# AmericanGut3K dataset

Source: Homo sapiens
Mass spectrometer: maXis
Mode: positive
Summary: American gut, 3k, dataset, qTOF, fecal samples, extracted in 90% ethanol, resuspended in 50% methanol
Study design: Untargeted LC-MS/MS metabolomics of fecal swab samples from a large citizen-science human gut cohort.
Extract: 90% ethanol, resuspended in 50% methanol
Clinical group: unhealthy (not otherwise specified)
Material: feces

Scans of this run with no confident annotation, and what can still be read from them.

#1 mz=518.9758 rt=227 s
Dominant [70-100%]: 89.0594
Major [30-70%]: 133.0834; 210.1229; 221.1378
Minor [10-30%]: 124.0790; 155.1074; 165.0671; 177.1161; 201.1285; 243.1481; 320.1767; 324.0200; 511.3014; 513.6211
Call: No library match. No formula scored well. By mass alone: 155.1074 C9H15O2+, 89.0594 C4H9O2+.

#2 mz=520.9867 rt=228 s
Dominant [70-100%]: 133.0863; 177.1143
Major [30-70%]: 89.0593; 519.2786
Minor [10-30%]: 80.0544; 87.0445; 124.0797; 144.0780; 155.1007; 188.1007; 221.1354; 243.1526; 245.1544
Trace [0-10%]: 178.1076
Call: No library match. No formula scored well. By mass alone: 133.0863 C6H13O3+, 89.0593 C4H9O2+, 87.0445 C4H7O2+.

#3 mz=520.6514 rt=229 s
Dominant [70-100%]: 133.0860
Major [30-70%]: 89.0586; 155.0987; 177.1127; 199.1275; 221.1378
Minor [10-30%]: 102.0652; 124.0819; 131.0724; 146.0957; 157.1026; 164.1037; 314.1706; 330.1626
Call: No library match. No formula scored well. By mass alone: 146.0957 C10H12N+, 133.0860 C6H13O3+, 102.0652 C3H8N3O+, 89.0586 C4H9O2+.

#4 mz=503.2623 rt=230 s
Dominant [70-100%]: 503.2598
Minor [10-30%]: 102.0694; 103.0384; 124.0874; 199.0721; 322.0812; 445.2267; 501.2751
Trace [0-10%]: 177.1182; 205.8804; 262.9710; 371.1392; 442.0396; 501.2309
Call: Tentative composition C26H40NaO8+. A better scan would help confirm this.

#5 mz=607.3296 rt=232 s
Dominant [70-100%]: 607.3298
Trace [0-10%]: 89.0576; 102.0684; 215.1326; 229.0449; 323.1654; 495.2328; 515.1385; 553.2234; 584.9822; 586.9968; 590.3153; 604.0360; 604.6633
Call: Tentative composition C29H51O13+. A better scan would help confirm this.

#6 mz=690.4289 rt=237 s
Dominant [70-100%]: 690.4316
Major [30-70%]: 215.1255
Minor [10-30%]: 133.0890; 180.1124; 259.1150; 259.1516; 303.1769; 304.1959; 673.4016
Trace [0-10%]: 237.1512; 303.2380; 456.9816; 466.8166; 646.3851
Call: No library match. No formula scored well. Precursor loses NH3 to 673.4016.

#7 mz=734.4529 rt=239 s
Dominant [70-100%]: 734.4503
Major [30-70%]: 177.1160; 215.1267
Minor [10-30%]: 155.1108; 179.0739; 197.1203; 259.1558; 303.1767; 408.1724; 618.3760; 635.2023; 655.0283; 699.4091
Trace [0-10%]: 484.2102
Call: Composition C33H68NO16+; not identified further. A better scan would help confirm this.

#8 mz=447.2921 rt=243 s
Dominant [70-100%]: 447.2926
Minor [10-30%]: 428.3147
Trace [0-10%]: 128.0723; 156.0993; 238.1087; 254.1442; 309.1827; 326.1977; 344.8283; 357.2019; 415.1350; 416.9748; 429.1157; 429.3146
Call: Tentative composition C21H44NaO8+. Another ion of the same compound would help confirm this.
